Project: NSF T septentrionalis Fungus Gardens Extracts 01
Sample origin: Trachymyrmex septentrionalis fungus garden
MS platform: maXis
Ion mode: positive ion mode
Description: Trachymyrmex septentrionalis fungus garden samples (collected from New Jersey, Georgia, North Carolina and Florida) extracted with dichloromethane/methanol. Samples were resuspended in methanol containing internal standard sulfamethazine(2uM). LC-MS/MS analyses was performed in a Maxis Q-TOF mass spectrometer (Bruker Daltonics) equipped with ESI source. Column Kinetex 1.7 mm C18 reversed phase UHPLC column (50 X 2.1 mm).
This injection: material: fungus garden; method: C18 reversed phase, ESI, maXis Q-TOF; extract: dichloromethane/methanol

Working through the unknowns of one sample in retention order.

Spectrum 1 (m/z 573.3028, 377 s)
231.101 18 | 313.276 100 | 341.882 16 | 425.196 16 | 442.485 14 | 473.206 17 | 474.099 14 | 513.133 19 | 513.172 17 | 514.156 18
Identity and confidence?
Best ion formula, uncertain: C25H50O12P+. A better scan would help confirm this. Much of the strong signal is not assigned to this ion.

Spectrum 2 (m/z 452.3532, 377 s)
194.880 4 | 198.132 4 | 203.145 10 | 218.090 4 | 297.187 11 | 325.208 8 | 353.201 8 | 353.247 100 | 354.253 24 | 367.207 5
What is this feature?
Best ion formula, uncertain: C30H46NO2+. A better scan would help confirm this. Confidence 0.76.
Fragment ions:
  353.247 C24H33O2+ (loss of C6H13N)

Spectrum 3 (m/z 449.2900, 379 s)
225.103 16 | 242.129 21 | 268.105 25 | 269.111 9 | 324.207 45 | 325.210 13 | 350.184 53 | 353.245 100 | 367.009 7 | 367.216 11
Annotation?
[M+H]+ of C27H36N4O2; best candidate, uncertain: O=C(Nc1ccc(Cc2ccc(NC(=O)NC3CCCCC3)cc2)cc1)NC1CCCCC1. A better scan would help confirm this. Confidence 0.52.
Fragment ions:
  242.129 C14H16N3O+
  324.207 C20H26N3O+ (loss of C7H11NO)
  350.184 C21H24N3O2+ (loss of C6H13N)
  353.245 C22H31N3O+•
  367.216 C26H27N2+ (loss of CH10N2O2)
Possible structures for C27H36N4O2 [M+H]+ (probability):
  O=C(Nc1ccc(Cc2ccc(NC(=O)NC3CCCCC3)cc2)cc1)NC1CCCCC1 (0.52)
  none of these (0.48)

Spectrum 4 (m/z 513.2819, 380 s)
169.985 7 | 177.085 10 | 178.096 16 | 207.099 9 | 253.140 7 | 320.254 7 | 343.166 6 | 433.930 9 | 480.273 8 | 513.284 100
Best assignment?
Best ion formula, uncertain: C28H42NaO7+.

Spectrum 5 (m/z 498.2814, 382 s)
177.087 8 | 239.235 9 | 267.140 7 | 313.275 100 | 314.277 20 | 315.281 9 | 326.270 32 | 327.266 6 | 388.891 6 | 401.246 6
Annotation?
Probably LPS 16:0, C22H44NO9P, as [M+H]+. Confidence 0.75.
Fragment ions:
  313.275 C19H37O3+ (loss of C3H8NO6P)
  326.270 C19H36NO3+ (loss of C3H9O6P)
  401.246 C21H38O5P+ (loss of CH7NO4)

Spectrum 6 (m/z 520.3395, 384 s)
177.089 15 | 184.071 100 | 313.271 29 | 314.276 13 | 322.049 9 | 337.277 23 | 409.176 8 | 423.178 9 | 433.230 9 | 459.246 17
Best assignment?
The ion is C26H51NO7P+.

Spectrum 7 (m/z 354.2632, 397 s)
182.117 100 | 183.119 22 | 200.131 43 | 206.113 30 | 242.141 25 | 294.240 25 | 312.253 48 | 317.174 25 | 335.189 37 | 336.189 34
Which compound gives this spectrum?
The ion is C20H36NO4+. Much of the strong signal is not assigned to this ion.

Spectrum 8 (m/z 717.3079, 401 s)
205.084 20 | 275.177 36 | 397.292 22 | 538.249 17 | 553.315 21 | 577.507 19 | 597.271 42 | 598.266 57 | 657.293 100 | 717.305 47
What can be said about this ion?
Best ion formula, uncertain: C35H50NaO14+.

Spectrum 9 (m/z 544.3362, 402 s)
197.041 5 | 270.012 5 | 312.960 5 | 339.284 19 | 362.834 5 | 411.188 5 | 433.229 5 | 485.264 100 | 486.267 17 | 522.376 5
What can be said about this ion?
Probably LPC 18:1, C26H52NO7P, as [M+Na]+. Confidence 0.75.
Fragment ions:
  485.264 C23H43NaO7P+ (loss of C3H9N)

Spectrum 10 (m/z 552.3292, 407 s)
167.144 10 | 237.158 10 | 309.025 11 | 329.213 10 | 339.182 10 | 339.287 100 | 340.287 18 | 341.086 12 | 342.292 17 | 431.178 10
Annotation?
Best ion formula, uncertain: C26H51NO9P+.

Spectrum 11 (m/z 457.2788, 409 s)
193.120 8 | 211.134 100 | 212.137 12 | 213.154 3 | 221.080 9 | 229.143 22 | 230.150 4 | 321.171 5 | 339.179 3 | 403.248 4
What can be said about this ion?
The ion is C24H41O8+. A better scan would help confirm this. Confidence 0.93.
Fragment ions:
  211.134 C12H19O3+
  221.080 C12H13O4+
  229.143 C12H21O4+

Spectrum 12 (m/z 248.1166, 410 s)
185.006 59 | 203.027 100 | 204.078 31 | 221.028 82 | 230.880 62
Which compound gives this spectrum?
Best ion formula, uncertain: C10H19ClN3O2+. A better scan would help confirm this. Much of the strong signal is not assigned to this ion.

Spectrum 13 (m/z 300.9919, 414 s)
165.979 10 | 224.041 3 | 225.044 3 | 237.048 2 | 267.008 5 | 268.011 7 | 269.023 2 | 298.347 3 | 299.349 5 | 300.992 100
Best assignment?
The ion is C14H9N2S3+. A better scan would help confirm this.

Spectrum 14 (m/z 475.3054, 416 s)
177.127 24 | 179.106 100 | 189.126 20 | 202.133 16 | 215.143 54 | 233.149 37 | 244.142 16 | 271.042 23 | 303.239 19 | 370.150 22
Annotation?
Best ion formula, uncertain: C28H43O6+. Much of the strong signal is not assigned to this ion.

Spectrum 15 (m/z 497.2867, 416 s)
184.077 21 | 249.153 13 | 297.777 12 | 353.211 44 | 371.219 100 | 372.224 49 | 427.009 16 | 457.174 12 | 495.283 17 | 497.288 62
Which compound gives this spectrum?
Best ion formula, uncertain: C28H42NaO6+.

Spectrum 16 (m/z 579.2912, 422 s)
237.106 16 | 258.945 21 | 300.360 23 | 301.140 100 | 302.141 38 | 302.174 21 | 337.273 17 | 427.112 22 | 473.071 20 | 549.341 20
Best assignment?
Best ion formula, uncertain: C32H44NaO8+. A better scan would help confirm this. Much of the strong signal is not assigned to this ion.

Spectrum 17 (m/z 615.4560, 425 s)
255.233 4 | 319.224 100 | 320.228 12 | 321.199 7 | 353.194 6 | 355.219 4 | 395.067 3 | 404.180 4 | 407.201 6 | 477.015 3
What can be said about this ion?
Best ion formula, uncertain: C36H64NaO6+. A better scan would help confirm this. Confidence 0.87.
Fragment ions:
  319.224 C18H32NaO3+

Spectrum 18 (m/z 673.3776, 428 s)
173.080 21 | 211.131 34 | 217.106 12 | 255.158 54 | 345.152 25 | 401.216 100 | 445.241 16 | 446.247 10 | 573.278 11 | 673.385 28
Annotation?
Best ion formula, uncertain: C34H57O13+. This ion alone may not settle the call. Confidence 0.63.
Fragment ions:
  173.080 C8H13O4+
  217.106 C10H17O5+
  255.158 C14H23O4+
  401.216 C20H33O8+
  445.241 C22H37O9+
  673.385 C34H57O13+ precursor

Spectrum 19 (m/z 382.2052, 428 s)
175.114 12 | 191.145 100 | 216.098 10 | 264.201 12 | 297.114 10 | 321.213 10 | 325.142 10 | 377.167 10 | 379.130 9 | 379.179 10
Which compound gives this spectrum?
Best ion formula, uncertain: C20H32NO4S+. A better scan would help confirm this.

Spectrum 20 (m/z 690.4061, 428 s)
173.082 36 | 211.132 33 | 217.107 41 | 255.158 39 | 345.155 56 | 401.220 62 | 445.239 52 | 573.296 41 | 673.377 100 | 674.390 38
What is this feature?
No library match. Formula: undetermined. Losses from the precursor: NH3 to 673.377.

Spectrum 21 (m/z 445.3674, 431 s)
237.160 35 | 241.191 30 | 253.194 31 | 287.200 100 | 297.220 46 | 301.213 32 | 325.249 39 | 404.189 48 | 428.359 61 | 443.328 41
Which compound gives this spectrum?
The ion is C29H49O3+. Much of the strong signal is not assigned to this ion.

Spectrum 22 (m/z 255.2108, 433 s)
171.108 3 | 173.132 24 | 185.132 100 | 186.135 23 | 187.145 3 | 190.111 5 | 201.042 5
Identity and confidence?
Best ion formula, uncertain: C19H27+. Confidence 0.62.
Fragment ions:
  173.132 C13H17+ (loss of C6H10)
  185.132 C14H17+ (loss of C5H10)

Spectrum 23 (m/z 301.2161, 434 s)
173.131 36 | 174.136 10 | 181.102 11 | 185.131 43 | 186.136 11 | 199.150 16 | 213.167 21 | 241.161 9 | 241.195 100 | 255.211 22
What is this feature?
Ion C20H29O2+, likely [M+H]+ of C20H28O2; structure open. A better scan would help confirm this. Confidence 0.79.
Fragment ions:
  173.131 C13H17+ (loss of C7H12O2)
  241.195 C18H25+ (loss of C2H4O2)
  255.211 C19H27+ (loss of CH2O2)
Possible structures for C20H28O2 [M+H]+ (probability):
  dehydroabietic acid, CC(C)c1ccc2c(c1)CCC1C(C)(C(=O)O)CCCC21C (0.23)
  CC(C)c1ccc2c(c1)CCC1C(C)(OC=O)CCCC21C (0.08)
  C=C1CC2C1CC=C1C2CCC2C(C)(C(=O)O)CCCC12C (0.04)
  none of these (0.65)

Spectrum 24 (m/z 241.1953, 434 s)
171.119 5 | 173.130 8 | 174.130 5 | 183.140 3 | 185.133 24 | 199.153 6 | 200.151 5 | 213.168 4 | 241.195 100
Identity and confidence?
Best ion formula, uncertain: C18H25+.

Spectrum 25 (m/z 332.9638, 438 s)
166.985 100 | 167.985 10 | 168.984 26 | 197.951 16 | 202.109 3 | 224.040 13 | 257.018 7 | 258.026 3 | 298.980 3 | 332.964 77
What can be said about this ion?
Reads as inorganic or metal-containing ion. Confidence 0.80.

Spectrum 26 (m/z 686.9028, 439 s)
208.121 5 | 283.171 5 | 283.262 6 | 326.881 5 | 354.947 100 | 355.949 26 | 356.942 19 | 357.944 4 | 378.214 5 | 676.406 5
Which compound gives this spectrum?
Reads as inorganic or metal-containing ion. A better scan would help confirm this. Confidence 0.78.

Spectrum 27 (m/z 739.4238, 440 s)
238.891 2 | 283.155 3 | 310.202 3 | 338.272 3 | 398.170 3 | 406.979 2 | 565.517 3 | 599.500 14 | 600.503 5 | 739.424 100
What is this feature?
Best ion formula, uncertain: C37H64NaO13+. This ion alone may not settle the call.

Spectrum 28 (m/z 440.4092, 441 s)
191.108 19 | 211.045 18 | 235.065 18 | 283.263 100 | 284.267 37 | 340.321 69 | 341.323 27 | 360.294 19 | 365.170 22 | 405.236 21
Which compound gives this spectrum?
Best ion formula, uncertain: C27H54NO3+. Much of the strong signal is not assigned to this ion.

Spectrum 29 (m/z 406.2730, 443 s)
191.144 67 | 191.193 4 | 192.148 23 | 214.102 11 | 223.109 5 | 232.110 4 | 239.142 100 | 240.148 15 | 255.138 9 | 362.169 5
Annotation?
Best ion formula, uncertain: C27H36NO2+. A better scan would help confirm this. Confidence 0.71.
Fragment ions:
  191.144 C13H19O+
  239.142 C17H19O+ (loss of C10H17NO)
  255.138 C17H19O2+ (loss of C10H17N)

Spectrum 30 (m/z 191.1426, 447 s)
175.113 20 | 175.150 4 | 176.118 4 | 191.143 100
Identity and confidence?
The ion is C13H19O+. A better scan would help confirm this.
